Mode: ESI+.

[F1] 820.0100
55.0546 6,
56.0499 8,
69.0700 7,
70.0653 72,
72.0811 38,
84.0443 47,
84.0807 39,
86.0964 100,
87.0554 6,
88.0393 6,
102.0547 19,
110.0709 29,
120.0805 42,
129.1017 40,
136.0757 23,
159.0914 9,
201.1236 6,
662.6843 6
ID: By mass alone: 159.0914 C10H11N2+, 136.0757 C8H10NO+, 129.1017 C6H13N2O+, 120.0805 C8H10N+, 110.0709 C5H8N3+, 102.0547 C4H8NO2+, 88.0393 C3H6NO2+, 87.0554 C3H7N2O+, 86.0964 C5H12N+, 84.0807 C5H10N+, 84.0443 C4H6NO+, 72.0811 C4H10N+, 70.0653 C4H8N+, 69.0700 C5H9+, 56.0499 C3H6N+, 55.0546 C4H7+. Elutes at 4.8 min.

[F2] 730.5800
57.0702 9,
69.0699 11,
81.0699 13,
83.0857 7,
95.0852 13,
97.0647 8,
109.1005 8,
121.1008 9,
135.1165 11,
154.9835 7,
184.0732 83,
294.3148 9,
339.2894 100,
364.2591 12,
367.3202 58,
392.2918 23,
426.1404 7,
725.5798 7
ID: By mass alone: 135.1165 C10H15+, 121.1008 C9H13+, 109.1005 C8H13+, 97.0647 C6H9O+, 95.0852 C7H11+, 83.0857 C6H11+, 81.0699 C6H9+, 69.0699 C5H9+, 57.0702 C4H9+. Elutes at 9.1 min.

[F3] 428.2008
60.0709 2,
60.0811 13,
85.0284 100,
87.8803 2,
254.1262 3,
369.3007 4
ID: By mass alone: 85.0284 C4H5O2+, 60.0811 C3H10N+. Elutes at 7.4 min.

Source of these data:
Organism or sample type: Mus musculus
Instrument: Q Exactive
Preparation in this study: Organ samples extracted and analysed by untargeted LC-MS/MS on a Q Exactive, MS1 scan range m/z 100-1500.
Material: brain
Sex: female
Title: ABX 3D Mouse Plates 22-28
Tags: 3DMouse
